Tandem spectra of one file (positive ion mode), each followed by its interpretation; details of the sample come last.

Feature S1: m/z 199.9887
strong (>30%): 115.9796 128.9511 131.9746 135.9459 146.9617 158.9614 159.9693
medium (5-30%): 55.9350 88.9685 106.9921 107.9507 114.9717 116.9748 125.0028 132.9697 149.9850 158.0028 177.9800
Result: Reads as inorganic or metal-containing ion. Confidence 0.80. RT = 2.5 min

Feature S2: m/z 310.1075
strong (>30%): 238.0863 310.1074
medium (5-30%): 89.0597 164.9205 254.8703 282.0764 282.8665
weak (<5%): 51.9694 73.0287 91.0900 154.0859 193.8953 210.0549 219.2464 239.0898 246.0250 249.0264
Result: Best ion formula, uncertain: C18H16NO4+. This scan alone may not settle the call. RT = 2.4 min

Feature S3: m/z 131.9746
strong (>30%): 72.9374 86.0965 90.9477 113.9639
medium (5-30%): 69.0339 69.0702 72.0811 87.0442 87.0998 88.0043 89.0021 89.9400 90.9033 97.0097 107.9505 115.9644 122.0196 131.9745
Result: Likely iron adduct ion: FeC2H6NO2+. Confidence 0.97. RT = 2.2 min

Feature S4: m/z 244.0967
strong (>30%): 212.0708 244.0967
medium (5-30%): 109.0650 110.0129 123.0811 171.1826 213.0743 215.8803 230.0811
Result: C14H14NO3+; most likely C14H13NO3 as [M+H]+. No structure assigned. Confidence 0.84. RT = 2.4 min.
Candidates for C14H13NO3 [M+H]+, with the chance of each: 0.16 methyl 8-oxo-5,6,7,9-tetrahydrocarbazole-3-carboxylate, COC(=O)c1ccc2[nH]c3c(c2c1)CCCC3=O; 0.84 other
Fragment ions: 109.0650 = C7H9O+ loss of C7H5NO2; 123.0811 = C8H11O+ loss of C6H3NO2; 212.0708 = C13H10NO2+ loss of CH4O; 230.0811 = C13H12NO3+ loss of CH2; 244.0967 = C14H14NO3+ precursor

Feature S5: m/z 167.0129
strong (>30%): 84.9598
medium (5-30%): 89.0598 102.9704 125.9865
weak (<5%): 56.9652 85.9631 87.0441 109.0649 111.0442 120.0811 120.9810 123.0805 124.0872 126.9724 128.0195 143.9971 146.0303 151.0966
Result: Reads as inorganic or metal-containing ion. Confidence 0.80. RT = 2.4 min

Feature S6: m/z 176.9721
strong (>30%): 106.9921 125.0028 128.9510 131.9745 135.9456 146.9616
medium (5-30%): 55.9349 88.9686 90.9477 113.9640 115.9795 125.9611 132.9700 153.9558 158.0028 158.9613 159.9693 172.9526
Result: Reads as inorganic or metal-containing ion. Confidence 0.80. RT = 2.2 min

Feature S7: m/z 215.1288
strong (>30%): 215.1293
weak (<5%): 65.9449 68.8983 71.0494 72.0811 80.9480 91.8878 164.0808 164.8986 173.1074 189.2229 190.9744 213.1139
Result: Best ion formula, uncertain: C11H19O4+. This scan alone may not settle the call. RT = 2.4 min

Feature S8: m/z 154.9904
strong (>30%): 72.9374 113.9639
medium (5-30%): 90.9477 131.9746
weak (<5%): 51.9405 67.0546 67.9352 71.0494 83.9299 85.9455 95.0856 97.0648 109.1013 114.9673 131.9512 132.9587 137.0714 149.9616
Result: Reads as inorganic or metal-containing ion. Confidence 0.80. RT = 2.2 min

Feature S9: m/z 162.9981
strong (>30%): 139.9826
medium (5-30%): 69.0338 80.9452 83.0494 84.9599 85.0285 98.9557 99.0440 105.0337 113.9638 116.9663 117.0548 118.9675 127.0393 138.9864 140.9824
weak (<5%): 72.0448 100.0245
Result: Reads as inorganic or metal-containing ion. This scan alone may not settle the call. Confidence 0.78. RT = 2.5 min

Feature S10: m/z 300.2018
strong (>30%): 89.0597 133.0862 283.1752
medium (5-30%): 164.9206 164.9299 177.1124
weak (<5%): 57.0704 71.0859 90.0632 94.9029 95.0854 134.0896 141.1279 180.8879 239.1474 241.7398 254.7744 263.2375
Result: Tentatively Hexaethylene glycol, OCCOCCOCCOCCOCCOCCO (C12H26O7, [M+NH4]+). Confidence 0.66. RT = 2.2 min.
Candidates for C12H26O7 [M+NH4]+, with the chance of each: 0.66 Hexaethylene glycol, OCCOCCOCCOCCOCCOCCO; 0.34 other
Fragment ions: 71.0859 = C5H11+; 89.0597 = C4H9O2+; 133.0862 = C6H13O3+ loss of C6H17NO4; 141.1279 = C9H17O+ loss of C3H13NO6; 283.1752 = C12H27O7+ loss of NH3

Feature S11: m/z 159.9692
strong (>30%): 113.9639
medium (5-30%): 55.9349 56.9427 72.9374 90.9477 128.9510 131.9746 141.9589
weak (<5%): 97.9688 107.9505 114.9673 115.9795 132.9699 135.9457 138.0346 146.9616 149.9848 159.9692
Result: Reads as inorganic or metal-containing ion. Confidence 0.80. RT = 2.2 min

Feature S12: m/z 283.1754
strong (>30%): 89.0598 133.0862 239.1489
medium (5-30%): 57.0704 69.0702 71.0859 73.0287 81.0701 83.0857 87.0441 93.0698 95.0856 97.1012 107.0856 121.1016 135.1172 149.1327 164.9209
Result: Likely Hexaethylene glycol, OCCOCCOCCOCCOCCOCCO or a close isomer (C12H26O7, [M+H]+). Likely class: Organooxygen compounds. Confidence 0.80. RT = 2.1 min.
Candidates for C12H26O7 [M+H]+, with the chance of each: 0.41 Hexaethylene glycol, OCCOCCOCCOCCOCCOCCO; 0.59 other
Fragment ions: 57.0704 = C4H9+; 69.0702 = C5H9+; 71.0859 = C5H11+; 73.0287 = C3H5O2+; 81.0701 = C6H9+; 83.0857 = C6H11+; 87.0441 = C4H7O2+ loss of C8H20O5; 89.0598 = C4H9O2+ loss of C8H18O5; 93.0698 = C7H9+ loss of C5H18O7; 95.0856 = C7H11+ loss of C5H16O7; 97.1012 = C7H13+ loss of C5H14O7; 107.0856 = C8H11+ loss of C4H16O7; 121.1016 = C9H13+ loss of C3H14O7; 133.0862 = C6H13O3+ loss of C6H14O4; 135.1172 = C10H15+ loss of C2H12O7; 149.1327 = C11H17+ loss of CH10O7; 239.1489 = C10H23O6+ loss of C2H4O

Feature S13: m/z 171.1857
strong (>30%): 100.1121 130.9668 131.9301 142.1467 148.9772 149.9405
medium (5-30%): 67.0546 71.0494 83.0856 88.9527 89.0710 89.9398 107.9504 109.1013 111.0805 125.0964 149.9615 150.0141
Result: Composition C10H23N2+; not identified further. This scan alone may not settle the call. Some main peaks are unassigned, so the spectrum may be mixed. RT = 2.4 min

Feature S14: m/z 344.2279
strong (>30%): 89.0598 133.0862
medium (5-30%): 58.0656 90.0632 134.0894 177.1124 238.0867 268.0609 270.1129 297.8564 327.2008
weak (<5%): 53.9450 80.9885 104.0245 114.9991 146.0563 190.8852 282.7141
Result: Best structure, with high confidence: heptaethylene glycol, OCCOCCOCCOCCOCCOCCOCCO (C14H30O8, [M+NH4]+). This scan alone may not settle the call. Confidence 0.92. RT = 2.3 min.
Candidates for C14H30O8 [M+NH4]+, with the chance of each: 0.92 heptaethylene glycol, OCCOCCOCCOCCOCCOCCOCCO; 0.08 other
Fragment ions: 89.0598 = C4H9O2+ from *CCOCCO; 133.0862 = C6H13O3+ from *CCOCCOCCO; 177.1124 = C8H17O4+ from *CCOCCOCCOCCO; 327.2008 = C14H31O8+ loss of NH3

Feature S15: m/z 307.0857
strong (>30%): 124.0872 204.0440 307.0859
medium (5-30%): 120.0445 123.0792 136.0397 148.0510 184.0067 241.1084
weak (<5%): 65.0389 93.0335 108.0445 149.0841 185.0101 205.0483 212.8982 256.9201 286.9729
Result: [M+H]+ of C13H14N4O3S, probably Cc1cc(C)nc(NS(=O)(=O)c2ccc(NC=O)cc2)n1. Confidence 0.72. RT = 2.4 min.
Candidates for C13H14N4O3S [M+H]+, with the chance of each: 0.72 Cc1cc(C)nc(NS(=O)(=O)c2ccc(NC=O)cc2)n1; 0.28 other
Fragment ions: 65.0389 = C5H5+; 93.0335 = C6H5O+; 108.0445 = C6H6NO+ loss of C7H9N3O2S; 120.0445 = C7H6NO+ from *c1ccc(NC=O)cc1; 123.0792 = C6H9N3+•; 124.0872 = C6H10N3+ from *Nc1nc(C)cc(C)n1; 136.0397 = C7H6NO2+ loss of C6H9N3OS; 148.0510 = C7H6N3O+ loss of C6H9NO2S; 184.0067 = C7H6NO3S+ from *S(=O)(=O)c1ccc(NC=O)cc1; 204.0440 = C6H10N3O3S+ loss of C7H5N; 241.1084 = C13H13N4O+ loss of H2O2S; 307.0859 = C13H15N4O3S+ precursor

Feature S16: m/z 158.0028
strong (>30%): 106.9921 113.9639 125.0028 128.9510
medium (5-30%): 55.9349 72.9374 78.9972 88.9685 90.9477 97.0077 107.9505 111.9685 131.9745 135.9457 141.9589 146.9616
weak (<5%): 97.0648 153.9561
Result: Reads as inorganic or metal-containing ion. This scan alone may not settle the call. Confidence 0.75. RT = 2.4 min

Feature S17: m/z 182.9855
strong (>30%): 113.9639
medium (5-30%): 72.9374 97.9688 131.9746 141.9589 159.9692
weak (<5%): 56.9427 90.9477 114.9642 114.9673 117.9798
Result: Reads as inorganic or metal-containing ion. Confidence 0.80. RT = 2.1 min

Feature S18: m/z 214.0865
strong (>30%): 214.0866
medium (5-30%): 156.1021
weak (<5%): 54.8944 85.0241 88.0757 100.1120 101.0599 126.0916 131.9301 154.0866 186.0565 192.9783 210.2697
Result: Best ion formula, uncertain: C13H12NO2+. This scan alone may not settle the call. RT = 2.2 min

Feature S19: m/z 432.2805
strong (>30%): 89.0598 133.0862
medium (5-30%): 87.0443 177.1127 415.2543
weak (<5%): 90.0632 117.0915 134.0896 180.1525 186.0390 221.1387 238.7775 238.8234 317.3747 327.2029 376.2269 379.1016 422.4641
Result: [M+NH4]+ of C18H38O10, probably Nonaethylene glycol, OCCOCCOCCOCCOCCOCCOCCOCCOCCO. Confidence 0.87. RT = 2.5 min.
Candidates for C18H38O10 [M+NH4]+, with the chance of each: 0.87 Nonaethylene glycol, OCCOCCOCCOCCOCCOCCOCCOCCOCCO; 0.13 other
Fragment ions: 87.0443 = C4H7O2+; 89.0598 = C4H9O2+ from *CCOCCO; 133.0862 = C6H13O3+ from *CCOCCOCCO; 177.1127 = C8H17O4+ from *CCOCCOCCOCCO; 415.2543 = C18H39O10+ loss of NH3

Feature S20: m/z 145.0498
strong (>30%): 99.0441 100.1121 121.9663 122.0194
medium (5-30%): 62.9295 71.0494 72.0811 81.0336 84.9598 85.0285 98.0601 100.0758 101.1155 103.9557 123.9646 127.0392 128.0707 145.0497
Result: Composition C6H9O4+; not identified further. Some main peaks are unassigned, so the spectrum may be mixed. RT = 2.2 min

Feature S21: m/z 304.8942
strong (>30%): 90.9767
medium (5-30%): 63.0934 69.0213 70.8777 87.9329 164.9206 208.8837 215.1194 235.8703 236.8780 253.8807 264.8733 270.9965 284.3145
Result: Reads as inorganic or metal-containing ion. Confidence 0.80. RT = 2.1 min

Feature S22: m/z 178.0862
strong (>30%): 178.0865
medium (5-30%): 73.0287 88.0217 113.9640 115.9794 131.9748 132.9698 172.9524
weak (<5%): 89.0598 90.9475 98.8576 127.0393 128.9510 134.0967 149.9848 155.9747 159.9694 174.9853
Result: Best ion formula, uncertain: C10H12NO2+. Possibly formed in the source. RT = 2.4 min

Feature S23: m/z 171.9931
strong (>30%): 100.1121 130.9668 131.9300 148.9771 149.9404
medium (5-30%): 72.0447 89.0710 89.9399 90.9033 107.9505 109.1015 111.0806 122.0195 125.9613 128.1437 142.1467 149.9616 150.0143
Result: Reads as inorganic or metal-containing ion. Confidence 0.80. RT = 2.3 min

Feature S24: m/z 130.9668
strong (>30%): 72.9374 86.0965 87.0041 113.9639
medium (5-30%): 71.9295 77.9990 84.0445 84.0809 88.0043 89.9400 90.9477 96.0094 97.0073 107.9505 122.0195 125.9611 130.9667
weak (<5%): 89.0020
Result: Likely iron adduct ion: FeC2H5NO2+. This scan alone may not settle the call. Confidence 0.95. RT = 2.2 min

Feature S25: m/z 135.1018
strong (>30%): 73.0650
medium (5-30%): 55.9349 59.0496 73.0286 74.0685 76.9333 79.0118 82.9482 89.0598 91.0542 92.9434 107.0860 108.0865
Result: [M+H]+ of C6H14O3, probably 2-(2-Ethoxyethoxy)ethanol, CCOCCOCCO. This scan alone may not settle the call. Confidence 0.77. RT = 2.3 min.
Candidates for C6H14O3 [M+H]+, with the chance of each: 0.77 2-(2-Ethoxyethoxy)ethanol, CCOCCOCCO; 0.23 other
Fragment ions: 59.0496 = C3H7O+ loss of C3H8O2; 73.0286 = C3H5O2+ loss of C3H10O; 73.0650 = C4H9O+ from *CCOCC; 89.0598 = C4H9O2+ loss of C2H6O

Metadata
Instrument: Q Exactive
Study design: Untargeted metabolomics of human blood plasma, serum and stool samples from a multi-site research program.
Run type: standard
Dataset: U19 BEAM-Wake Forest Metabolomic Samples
